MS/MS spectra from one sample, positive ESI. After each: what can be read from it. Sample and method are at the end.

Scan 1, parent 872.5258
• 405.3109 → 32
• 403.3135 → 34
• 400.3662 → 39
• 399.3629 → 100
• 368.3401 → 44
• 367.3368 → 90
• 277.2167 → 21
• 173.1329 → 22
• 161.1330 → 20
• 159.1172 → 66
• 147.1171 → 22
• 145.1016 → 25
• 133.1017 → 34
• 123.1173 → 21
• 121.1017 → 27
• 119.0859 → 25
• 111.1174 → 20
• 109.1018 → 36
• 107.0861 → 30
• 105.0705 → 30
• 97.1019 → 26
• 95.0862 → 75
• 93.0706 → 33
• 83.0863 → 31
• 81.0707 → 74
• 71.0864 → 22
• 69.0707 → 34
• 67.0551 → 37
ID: By mass alone: 95.0862 C7H11+, 81.0707 C6H9+, 67.0551 C5H7+. RT 947 s.

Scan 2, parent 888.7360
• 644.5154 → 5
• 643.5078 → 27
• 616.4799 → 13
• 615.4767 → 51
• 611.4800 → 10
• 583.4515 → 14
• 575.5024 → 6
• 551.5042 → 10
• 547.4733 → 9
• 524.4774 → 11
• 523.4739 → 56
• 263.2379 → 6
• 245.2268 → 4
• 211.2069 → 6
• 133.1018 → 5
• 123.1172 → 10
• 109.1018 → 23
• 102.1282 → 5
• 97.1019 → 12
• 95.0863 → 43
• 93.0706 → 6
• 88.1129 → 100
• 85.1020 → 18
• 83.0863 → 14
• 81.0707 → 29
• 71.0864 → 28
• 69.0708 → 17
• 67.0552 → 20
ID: By mass alone: 95.0863 C7H11+, 88.1129 C5H14N+, 81.0707 C6H9+. RT 946 s.

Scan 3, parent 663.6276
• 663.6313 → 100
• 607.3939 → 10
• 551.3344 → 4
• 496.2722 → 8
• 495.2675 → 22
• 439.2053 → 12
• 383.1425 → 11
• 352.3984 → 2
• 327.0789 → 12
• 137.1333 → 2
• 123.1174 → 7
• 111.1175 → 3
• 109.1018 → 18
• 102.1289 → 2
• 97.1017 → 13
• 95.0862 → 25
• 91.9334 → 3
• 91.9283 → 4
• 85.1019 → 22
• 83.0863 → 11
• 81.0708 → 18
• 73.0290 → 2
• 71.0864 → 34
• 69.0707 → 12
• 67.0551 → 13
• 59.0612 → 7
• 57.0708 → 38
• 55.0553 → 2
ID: Ion formula probably C43H83O4+. RT 944 s.

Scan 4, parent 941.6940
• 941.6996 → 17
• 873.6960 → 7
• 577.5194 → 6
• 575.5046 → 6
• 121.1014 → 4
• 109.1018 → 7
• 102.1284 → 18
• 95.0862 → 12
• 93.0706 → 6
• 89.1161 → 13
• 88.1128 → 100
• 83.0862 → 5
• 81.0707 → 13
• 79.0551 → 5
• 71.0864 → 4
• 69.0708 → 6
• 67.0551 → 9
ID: Ion formula probably C59H98KO6+. This ion alone may not settle the call. Much of the strong signal is not assigned to this ion. RT 945 s.

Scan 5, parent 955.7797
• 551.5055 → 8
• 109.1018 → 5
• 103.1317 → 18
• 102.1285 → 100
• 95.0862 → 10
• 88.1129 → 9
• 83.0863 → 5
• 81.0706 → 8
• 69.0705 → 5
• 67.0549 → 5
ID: Ion formula probably C61H104NaO6+. This ion alone may not settle the call. Much of the strong signal is not assigned to this ion. RT 943 s.

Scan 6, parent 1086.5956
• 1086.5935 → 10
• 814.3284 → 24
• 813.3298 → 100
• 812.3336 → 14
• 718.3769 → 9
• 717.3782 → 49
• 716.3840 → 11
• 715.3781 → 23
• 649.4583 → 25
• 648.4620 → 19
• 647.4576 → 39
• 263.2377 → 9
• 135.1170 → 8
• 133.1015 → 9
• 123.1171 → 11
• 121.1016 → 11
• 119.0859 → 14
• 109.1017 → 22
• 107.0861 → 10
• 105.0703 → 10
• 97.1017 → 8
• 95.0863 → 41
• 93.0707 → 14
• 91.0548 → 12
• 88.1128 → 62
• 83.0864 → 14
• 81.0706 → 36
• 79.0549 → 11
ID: By mass alone: 95.0863 C7H11+, 88.1128 C5H14N+, 81.0706 C6H9+. RT 944 s.

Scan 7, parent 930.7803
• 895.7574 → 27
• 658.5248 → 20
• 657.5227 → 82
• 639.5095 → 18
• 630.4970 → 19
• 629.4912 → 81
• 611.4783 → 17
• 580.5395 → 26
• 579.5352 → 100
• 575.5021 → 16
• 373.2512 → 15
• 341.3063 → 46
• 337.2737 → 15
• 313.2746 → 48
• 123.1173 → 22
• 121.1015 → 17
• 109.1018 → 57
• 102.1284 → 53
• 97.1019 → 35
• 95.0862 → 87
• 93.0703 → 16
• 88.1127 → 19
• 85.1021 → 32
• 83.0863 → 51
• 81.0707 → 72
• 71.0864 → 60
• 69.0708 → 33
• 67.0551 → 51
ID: By mass alone: 95.0862 C7H11+, 81.0707 C6H9+, 71.0864 C5H11+. RT 946 s.

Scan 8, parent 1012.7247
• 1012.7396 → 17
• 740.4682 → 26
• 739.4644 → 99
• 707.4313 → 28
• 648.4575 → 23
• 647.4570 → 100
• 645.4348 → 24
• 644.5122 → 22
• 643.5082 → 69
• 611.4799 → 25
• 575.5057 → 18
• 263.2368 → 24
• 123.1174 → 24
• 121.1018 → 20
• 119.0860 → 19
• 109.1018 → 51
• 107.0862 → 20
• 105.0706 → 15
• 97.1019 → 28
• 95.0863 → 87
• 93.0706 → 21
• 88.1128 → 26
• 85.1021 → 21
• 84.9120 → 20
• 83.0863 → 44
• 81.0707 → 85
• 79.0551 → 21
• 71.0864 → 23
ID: By mass alone: 109.1018 C8H13+, 95.0863 C7H11+, 81.0707 C6H9+. RT 942 s.

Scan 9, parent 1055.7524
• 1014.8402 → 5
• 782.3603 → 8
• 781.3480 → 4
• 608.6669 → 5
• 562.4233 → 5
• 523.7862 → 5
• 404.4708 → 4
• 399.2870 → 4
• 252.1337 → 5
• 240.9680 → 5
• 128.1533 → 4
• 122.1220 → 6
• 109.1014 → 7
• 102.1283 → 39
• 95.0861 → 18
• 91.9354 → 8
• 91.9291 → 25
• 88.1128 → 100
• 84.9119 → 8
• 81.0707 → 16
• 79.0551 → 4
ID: By mass alone: 102.1283 C6H16N+, 95.0861 C7H11+, 88.1128 C5H14N+. RT 945 s.

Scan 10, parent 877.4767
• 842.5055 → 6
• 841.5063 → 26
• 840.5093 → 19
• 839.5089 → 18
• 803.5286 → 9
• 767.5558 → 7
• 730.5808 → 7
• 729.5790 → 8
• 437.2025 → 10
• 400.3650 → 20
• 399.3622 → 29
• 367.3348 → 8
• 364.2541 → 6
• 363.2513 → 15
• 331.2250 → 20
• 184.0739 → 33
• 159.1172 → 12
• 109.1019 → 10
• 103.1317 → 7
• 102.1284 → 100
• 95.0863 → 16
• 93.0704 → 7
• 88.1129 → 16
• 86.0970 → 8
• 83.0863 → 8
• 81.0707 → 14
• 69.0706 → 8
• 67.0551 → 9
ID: Neutral losses: HCl to 841.5063. By mass alone: 102.1284 C6H16N+, 95.0863 C7H11+, 88.1129 C5H14N+. RT 946 s.

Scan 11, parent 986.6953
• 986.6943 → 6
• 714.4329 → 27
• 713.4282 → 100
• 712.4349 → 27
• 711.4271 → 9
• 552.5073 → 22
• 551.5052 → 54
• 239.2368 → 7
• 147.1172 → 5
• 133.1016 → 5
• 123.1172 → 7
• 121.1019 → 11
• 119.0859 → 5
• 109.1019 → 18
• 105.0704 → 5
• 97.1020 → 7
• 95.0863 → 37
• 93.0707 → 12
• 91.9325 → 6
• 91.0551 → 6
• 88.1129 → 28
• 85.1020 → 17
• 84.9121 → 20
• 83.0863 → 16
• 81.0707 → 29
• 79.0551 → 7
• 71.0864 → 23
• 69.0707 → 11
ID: By mass alone: 95.0863 C7H11+, 88.1129 C5H14N+, 81.0707 C6H9+. RT 946 s.

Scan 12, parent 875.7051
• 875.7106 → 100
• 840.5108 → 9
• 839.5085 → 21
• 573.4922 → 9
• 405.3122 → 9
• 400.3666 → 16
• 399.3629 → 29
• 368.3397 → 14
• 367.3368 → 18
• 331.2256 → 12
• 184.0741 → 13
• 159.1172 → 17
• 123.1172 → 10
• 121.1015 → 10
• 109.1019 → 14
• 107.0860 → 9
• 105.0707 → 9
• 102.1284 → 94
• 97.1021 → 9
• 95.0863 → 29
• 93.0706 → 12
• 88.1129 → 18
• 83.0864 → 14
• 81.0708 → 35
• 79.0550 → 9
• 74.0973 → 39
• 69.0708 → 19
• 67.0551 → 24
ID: Ion formula probably C55H96NaO6+. A better scan would help confirm this. RT 949 s.

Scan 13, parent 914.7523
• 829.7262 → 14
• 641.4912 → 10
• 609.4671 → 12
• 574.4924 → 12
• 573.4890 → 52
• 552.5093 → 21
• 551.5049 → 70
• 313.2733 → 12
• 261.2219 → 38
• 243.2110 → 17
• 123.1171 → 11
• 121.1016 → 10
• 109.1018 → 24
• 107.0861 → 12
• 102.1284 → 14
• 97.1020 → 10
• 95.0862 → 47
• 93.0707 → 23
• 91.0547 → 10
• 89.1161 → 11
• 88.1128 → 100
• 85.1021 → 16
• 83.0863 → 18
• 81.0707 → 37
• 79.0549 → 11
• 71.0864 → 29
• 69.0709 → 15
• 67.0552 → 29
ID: By mass alone: 95.0862 C7H11+, 88.1128 C5H14N+, 81.0707 C6H9+. RT 942 s.

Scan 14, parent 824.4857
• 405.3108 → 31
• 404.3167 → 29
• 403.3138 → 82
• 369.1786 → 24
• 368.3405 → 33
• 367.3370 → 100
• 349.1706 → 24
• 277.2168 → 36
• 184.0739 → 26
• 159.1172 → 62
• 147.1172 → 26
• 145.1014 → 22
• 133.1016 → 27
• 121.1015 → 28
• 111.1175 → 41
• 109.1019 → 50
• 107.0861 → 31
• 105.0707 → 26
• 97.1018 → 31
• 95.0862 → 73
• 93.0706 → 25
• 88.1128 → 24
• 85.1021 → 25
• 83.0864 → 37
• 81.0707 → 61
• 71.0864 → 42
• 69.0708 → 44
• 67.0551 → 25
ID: By mass alone: 109.1019 C8H13+, 95.0862 C7H11+, 81.0707 C6H9+. RT 942 s.

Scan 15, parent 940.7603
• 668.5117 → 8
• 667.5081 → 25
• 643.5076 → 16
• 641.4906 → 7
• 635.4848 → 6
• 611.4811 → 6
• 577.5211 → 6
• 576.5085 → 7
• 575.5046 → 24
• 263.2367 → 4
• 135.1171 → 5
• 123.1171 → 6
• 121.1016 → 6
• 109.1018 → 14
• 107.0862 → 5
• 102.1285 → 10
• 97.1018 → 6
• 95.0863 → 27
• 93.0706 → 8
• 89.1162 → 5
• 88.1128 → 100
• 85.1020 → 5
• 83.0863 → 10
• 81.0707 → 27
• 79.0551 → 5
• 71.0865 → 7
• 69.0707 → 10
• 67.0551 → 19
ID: By mass alone: 95.0863 C7H11+, 88.1128 C5H14N+, 81.0707 C6H9+. RT 949 s.

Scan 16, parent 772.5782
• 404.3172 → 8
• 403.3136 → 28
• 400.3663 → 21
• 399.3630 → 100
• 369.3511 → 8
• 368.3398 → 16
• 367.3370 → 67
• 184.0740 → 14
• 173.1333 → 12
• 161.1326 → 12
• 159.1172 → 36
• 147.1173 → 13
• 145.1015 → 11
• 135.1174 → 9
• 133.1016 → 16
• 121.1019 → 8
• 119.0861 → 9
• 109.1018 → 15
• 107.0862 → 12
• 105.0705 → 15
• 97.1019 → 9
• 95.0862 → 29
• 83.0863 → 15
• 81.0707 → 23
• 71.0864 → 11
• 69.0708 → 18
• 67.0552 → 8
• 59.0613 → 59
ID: By mass alone: 95.0862 C7H11+, 81.0707 C6H9+, 59.0613 C2H7N2+. RT 949 s.

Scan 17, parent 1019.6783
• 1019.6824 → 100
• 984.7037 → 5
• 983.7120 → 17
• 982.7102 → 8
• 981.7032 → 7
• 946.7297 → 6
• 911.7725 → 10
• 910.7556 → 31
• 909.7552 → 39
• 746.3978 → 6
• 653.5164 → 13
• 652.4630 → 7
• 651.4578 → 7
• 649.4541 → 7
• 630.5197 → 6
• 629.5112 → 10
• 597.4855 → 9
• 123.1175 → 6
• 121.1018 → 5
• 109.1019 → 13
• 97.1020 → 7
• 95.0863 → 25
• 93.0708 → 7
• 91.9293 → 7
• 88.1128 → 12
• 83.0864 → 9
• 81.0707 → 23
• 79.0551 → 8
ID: Neutral losses: HCl to 983.7120. By mass alone: 109.1019 C8H13+, 95.0863 C7H11+, 81.0707 C6H9+. RT 944 s.

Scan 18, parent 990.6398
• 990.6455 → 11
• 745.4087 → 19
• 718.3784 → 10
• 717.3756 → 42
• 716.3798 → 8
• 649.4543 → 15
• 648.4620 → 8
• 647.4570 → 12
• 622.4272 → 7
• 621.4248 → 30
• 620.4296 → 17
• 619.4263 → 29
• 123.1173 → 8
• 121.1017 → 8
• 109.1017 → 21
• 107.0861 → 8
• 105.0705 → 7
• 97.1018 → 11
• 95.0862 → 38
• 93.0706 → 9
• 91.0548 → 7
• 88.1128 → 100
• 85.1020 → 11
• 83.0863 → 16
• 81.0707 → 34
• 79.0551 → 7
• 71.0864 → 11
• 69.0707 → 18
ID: By mass alone: 95.0862 C7H11+, 88.1128 C5H14N+, 81.0707 C6H9+. RT 943 s.

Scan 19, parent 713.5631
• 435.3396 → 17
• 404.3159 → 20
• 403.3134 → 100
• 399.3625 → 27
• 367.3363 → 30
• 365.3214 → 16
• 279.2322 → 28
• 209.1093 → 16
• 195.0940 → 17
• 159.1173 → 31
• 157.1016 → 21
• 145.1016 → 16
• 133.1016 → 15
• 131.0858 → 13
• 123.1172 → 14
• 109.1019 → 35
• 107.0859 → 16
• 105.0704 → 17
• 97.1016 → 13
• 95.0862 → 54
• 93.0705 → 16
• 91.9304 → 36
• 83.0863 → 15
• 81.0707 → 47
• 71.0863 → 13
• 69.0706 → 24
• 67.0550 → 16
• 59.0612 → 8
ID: By mass alone: 109.1019 C8H13+, 95.0862 C7H11+, 81.0707 C6H9+. RT 944 s.

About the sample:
Source: Homo sapiens
Mass spectrometer: Q-Exactive
Preparation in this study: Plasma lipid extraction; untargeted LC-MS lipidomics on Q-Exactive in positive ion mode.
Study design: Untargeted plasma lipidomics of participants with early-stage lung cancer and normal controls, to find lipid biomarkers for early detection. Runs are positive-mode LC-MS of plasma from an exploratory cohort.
Method: positive mode LC-MS, Q-Exactive
Clinical group: normal control
Material: plasma
Study: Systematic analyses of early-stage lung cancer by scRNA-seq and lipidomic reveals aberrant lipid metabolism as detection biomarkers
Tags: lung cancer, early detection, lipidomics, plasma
